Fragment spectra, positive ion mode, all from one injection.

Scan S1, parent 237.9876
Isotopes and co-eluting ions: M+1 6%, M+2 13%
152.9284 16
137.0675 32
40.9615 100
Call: Reads as inorganic or metal-containing ion. RT 286 s.

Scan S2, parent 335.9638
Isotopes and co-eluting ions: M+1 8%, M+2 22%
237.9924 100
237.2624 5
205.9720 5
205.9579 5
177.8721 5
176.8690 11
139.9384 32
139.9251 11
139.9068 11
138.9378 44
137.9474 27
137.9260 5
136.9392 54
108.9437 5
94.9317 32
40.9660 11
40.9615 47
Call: Reads as inorganic or metal-containing ion. RT 286 s.

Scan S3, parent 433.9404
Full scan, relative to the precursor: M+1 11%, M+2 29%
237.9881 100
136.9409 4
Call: Reads as inorganic or metal-containing ion. A better scan would help confirm this. RT 286 s.

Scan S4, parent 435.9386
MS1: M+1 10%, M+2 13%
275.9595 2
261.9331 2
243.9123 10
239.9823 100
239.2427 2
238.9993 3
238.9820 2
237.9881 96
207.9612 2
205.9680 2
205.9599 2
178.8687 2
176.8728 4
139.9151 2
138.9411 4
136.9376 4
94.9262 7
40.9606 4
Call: Reads as inorganic or metal-containing ion. RT 286 s.

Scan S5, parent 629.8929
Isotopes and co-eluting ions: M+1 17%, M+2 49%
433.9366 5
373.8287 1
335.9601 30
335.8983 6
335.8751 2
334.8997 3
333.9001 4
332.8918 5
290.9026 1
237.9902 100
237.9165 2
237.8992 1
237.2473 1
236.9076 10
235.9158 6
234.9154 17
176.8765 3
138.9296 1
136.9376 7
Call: Reads as inorganic or metal-containing ion. RT 286 s.

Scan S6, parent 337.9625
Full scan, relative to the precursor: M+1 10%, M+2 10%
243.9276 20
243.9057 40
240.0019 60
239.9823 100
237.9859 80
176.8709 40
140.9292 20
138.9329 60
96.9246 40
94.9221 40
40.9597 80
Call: Reads as inorganic or metal-containing ion. A better scan would help confirm this. RT 287 s.

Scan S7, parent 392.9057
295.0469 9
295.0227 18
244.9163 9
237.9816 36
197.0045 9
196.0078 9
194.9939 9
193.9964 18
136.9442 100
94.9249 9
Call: Reads as inorganic or metal-containing ion. A better scan would help confirm this. RT 287 s.

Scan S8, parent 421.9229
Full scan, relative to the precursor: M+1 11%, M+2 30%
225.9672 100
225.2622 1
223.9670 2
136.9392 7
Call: Reads as inorganic or metal-containing ion. RT 287 s.

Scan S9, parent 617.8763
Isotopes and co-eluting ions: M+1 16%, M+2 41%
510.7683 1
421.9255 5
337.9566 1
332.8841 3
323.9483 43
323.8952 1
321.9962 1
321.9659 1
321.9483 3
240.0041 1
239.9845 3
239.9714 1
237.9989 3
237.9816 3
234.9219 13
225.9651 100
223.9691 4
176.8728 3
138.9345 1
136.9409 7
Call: Reads as inorganic or metal-containing ion. A better scan would help confirm this. RT 287 s.

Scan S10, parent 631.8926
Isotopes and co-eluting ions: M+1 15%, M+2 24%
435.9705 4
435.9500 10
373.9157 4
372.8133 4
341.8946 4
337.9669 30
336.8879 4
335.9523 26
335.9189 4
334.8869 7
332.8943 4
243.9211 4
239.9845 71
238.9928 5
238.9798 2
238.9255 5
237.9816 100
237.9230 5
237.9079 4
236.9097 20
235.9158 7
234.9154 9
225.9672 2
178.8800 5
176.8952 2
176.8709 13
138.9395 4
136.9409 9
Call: Reads as inorganic or metal-containing ion. RT 287 s.

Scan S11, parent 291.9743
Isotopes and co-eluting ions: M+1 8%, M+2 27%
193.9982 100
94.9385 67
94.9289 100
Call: Reads as inorganic or metal-containing ion. RT 287 s.

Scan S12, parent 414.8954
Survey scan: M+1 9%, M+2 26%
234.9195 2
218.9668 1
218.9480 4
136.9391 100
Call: Reads as inorganic or metal-containing ion. A better scan would help confirm this. RT 287 s.

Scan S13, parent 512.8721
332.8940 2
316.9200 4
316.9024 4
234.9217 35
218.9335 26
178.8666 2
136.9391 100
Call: Reads as inorganic or metal-containing ion. A better scan would help confirm this. RT 287 s.

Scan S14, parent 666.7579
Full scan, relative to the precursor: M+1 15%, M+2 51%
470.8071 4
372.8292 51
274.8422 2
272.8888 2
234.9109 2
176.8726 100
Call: Reads as inorganic or metal-containing ion. RT 287 s.

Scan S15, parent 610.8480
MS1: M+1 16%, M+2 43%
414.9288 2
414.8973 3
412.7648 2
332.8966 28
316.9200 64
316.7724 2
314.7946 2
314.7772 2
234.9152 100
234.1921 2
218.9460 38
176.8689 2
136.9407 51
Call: Reads as inorganic or metal-containing ion. RT 288 s.

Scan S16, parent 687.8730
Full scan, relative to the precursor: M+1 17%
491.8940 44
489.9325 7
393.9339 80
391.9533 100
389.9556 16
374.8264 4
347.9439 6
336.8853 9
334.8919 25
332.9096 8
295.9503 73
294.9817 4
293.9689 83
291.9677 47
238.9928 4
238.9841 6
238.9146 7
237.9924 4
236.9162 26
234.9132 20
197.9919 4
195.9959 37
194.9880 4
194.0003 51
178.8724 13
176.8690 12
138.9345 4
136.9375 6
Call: Reads as inorganic or metal-containing ion. RT 290 s.

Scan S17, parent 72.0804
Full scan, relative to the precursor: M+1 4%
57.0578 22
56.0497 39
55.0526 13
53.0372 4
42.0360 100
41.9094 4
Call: C4H10N+; most likely C4H9N as [M+H]+. No structure assigned. Much of the strong signal is not assigned to this ion. RT 291 s.

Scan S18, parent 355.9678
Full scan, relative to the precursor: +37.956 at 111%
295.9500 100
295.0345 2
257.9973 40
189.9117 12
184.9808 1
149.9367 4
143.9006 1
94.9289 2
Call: Reads as inorganic or metal-containing ion. A better scan would help confirm this. RT 291 s.

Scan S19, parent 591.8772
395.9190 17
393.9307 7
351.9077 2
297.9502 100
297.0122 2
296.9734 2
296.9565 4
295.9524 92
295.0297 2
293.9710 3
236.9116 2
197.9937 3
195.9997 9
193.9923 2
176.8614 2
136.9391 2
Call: Reads as inorganic or metal-containing ion. RT 291 s.

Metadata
Organism or sample type: Homo sapiens
Mass spectrometer: ABI Sciex 6600 TripleTOF
Genotype: wild type
Material: Cultured cells
Strain: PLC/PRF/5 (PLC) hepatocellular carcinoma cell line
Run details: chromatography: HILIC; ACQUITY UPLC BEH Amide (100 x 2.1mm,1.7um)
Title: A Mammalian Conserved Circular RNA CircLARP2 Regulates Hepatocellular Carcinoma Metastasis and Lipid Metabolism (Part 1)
